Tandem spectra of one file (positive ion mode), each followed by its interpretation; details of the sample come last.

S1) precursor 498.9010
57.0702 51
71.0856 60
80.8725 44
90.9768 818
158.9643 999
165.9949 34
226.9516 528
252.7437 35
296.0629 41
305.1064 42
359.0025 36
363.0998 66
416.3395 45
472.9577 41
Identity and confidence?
Reads as salt cluster ion (C7H3O10F6Na6+). Estimated probability 0.96. RT = 1407 s

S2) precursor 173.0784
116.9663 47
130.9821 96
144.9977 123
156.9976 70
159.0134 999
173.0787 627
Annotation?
Tentative composition C6H14NaO4+. Another ion of the same compound would help confirm this. Some main peaks are unassigned, so the spectrum may be mixed. RT = 1410 s

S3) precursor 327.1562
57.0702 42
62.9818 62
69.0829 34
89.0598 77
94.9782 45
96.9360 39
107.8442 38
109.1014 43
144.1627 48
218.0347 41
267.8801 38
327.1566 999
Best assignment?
Tentative composition C18H24NaO4+. RT = 1413 s

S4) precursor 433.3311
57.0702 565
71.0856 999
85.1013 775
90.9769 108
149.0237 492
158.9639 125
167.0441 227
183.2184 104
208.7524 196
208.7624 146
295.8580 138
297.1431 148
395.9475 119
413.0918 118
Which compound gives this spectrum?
Ion C27H45O4+, likely [M+H]+ of C27H44O4; structure open. A better scan would help confirm this. Estimated probability 0.84. RT = 1415 s.
Ranked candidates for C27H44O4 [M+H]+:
  CC(C)CCCCCCCOC(=O)c1ccccc1C(=O)OCCCCCCC(C)C: 0.12
  2-O-decyl 1-O-nonyl benzene-1,2-dicarboxylate, CCCCCCCCCCOC(=O)c1ccccc1C(=O)OCCCCCCCCC: 0.08
  other: 0.80
Peak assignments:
  m/z 149.0237 C8H5O3+
  m/z 85.1013 C6H13+
  m/z 71.0856 C5H11+
  m/z 57.0702 C4H9+

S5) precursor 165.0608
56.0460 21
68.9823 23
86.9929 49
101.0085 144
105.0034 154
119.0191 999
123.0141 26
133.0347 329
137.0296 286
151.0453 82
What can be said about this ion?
Reads as magnesium adduct ion (MgC4H13O5+). Estimated probability 0.94. RT = 1415 s

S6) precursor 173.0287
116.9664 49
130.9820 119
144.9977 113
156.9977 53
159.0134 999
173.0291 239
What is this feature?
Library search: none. No confident formula. Precursor loses C2H4 to 144.9977, C3H6 to 130.9820. RT = 1421 s

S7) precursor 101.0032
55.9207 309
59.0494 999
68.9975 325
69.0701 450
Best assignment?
Ion formula C2H6NaOS+; adduct and structure open. Another ion of the same compound would help confirm this. RT = 1422 s

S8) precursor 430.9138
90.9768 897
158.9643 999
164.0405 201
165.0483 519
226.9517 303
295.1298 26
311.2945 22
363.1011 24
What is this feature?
Reads as inorganic or metal-containing ion. Estimated probability 0.80. RT = 1422 s

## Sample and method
Instrument: Q Exactive HF
Extract: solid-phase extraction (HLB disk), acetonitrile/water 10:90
Setting: river, Luxembourg monitoring
Material: river surface water
Method: LC-HRMS Q Exactive HF, positive mode
Data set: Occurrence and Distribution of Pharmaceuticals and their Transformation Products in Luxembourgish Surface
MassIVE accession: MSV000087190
